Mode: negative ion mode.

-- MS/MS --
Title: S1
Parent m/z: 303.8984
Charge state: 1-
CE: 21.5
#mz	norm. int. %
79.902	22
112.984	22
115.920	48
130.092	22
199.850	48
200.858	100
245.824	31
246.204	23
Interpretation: Reads as inorganic or metal-containing ion. (p = 0.80). RT 1141 s.

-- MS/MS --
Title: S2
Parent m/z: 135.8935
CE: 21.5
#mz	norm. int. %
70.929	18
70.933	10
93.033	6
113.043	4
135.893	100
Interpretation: Reads as inorganic or metal-containing ion. (p = 0.80). RT 1139 s.

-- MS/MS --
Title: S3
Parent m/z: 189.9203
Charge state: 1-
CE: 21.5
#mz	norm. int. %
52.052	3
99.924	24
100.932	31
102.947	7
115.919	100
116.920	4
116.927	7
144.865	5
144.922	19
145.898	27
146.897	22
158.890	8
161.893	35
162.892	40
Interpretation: Reads as inorganic or metal-containing ion. (p = 0.80). RT 1135 s.

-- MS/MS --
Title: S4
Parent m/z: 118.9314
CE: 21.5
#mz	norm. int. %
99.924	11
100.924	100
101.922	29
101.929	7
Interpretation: Reads as inorganic or metal-containing ion. (p = 0.80) The spectrum may be mixed. RT 1136 s.

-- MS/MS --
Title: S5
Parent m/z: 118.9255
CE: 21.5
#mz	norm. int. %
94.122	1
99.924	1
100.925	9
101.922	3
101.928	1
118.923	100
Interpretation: Reads as inorganic or metal-containing ion. (p = 0.80). RT 1134 s.

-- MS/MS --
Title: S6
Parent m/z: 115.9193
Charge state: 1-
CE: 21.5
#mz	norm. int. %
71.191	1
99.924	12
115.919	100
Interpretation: Reads as inorganic or metal-containing ion. This scan alone may not settle the call. (p = 0.78). RT 1142 s.

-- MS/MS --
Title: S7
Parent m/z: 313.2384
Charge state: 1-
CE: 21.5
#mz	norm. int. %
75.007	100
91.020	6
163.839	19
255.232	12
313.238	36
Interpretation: Ion C18H33O4-, likely [M-H]- of C18H34O4; structure open. Some main peaks are unassigned, so the spectrum may be mixed. RT 1133 s.

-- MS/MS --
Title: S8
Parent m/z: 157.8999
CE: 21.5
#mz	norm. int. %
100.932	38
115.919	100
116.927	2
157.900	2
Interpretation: Reads as inorganic or metal-containing ion. (p = 0.80). RT 1139 s.

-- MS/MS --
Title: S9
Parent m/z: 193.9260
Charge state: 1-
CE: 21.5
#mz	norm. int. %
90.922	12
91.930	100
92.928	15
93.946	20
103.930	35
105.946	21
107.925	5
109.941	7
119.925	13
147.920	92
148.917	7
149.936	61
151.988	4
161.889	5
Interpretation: Reads as inorganic or metal-containing ion. (p = 0.80). RT 1138 s.

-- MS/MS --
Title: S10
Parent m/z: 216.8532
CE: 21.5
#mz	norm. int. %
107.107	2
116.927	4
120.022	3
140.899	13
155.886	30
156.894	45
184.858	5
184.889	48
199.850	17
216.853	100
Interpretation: Reads as inorganic or metal-containing ion. (p = 0.80) The spectrum may be mixed. RT 1139 s.

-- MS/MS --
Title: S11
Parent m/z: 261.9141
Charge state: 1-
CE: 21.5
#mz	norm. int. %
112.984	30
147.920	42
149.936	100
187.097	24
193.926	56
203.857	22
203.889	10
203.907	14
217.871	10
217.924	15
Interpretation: Reads as inorganic or metal-containing ion. (p = 0.80). RT 1138 s.

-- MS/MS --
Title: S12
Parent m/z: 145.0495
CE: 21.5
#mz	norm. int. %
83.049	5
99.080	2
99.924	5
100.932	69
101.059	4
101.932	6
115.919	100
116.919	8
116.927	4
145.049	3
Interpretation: Reads as inorganic or metal-containing ion. (p = 0.80) The spectrum may be mixed. RT 1134 s.

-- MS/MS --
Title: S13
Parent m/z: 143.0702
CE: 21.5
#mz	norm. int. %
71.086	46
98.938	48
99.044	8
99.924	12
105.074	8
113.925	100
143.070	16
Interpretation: Reads as inorganic or metal-containing ion. (p = 0.80) The spectrum may be mixed. RT 1136 s.

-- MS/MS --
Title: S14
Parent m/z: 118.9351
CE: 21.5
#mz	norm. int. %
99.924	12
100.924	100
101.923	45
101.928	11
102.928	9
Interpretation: Reads as inorganic or metal-containing ion. This scan alone may not settle the call. (p = 0.78) The spectrum may be mixed. RT 1137 s.

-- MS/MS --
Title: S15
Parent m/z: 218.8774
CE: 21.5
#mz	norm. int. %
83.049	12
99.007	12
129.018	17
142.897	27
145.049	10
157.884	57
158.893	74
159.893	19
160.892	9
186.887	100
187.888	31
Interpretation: Reads as inorganic or metal-containing ion. (p = 0.80). RT 1134 s.

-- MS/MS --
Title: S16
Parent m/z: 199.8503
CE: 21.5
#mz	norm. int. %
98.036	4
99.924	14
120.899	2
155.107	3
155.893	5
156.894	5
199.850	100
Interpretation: Reads as inorganic or metal-containing ion. (p = 0.80). RT 1139 s.

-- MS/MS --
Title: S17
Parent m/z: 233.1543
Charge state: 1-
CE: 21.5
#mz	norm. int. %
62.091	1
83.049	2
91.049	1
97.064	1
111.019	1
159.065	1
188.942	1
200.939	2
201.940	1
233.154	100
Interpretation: Reads as inorganic or metal-containing ion. This scan alone may not settle the call. (p = 0.78). RT 1134 s.

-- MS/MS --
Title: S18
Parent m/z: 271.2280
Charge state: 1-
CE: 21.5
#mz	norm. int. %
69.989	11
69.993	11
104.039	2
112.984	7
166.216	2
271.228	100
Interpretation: Best ion formula, uncertain: C16H31O3-. RT 1138 s.

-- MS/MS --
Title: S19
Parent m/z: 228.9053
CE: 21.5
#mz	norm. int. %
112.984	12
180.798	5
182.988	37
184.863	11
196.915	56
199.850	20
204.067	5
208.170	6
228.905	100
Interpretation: Reads as inorganic or metal-containing ion. (p = 0.80) The spectrum may be mixed. RT 1136 s.

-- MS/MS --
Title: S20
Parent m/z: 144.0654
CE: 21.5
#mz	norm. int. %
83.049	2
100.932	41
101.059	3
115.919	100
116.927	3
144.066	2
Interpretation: Reads as inorganic or metal-containing ion. (p = 0.80). RT 1141 s.

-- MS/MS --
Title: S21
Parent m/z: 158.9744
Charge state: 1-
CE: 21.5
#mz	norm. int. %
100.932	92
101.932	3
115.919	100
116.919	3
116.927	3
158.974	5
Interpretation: Reads as inorganic or metal-containing ion. (p = 0.80). RT 1142 s.

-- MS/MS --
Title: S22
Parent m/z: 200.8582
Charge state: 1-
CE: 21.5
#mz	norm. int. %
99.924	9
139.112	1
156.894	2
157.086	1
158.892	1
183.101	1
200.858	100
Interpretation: Reads as inorganic or metal-containing ion. (p = 0.80). RT 1138 s.

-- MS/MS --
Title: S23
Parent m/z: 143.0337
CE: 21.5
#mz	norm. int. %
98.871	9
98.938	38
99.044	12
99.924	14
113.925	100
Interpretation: Reads as inorganic or metal-containing ion. (p = 0.80) The spectrum may be mixed. RT 1137 s.

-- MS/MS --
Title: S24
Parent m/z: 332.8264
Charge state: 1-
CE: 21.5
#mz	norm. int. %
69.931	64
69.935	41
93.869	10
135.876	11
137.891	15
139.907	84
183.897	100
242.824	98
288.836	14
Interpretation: Reads as inorganic or metal-containing ion. (p = 0.80). RT 1137 s.

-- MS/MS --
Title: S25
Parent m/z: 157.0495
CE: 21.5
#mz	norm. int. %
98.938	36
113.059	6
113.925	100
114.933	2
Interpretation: Reads as inorganic or metal-containing ion. (p = 0.80) The spectrum may be mixed. RT 1136 s.

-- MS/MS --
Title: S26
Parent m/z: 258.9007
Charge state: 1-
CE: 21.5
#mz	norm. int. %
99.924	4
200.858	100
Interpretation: Reads as inorganic or metal-containing ion. This scan alone may not settle the call. (p = 0.78). RT 1137 s.

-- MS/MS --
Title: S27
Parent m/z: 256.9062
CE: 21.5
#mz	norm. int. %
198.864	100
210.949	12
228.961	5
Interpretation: Reads as inorganic or metal-containing ion. This scan alone may not settle the call. (p = 0.78). RT 1135 s.

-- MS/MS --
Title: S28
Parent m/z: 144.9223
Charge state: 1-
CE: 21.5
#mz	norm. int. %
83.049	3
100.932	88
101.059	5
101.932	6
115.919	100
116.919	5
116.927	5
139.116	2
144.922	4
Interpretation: Reads as inorganic or metal-containing ion. (p = 0.80). RT 1133 s.

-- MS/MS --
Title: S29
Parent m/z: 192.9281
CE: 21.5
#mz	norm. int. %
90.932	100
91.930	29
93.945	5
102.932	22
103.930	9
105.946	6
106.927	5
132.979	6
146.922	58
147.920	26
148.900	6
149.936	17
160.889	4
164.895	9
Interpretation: Reads as inorganic or metal-containing ion. (p = 0.80). RT 1140 s.

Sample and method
Organism or sample type: Solanum lycopersicum
Acquired on: Thermo Q Exactive Plus Orbitrap
Material: roots
Treatment: hypoxia (48 h waterlogging)
Method: C30 reversed phase, negative mode
Extract: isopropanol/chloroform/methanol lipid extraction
Strain: Moneymaker
This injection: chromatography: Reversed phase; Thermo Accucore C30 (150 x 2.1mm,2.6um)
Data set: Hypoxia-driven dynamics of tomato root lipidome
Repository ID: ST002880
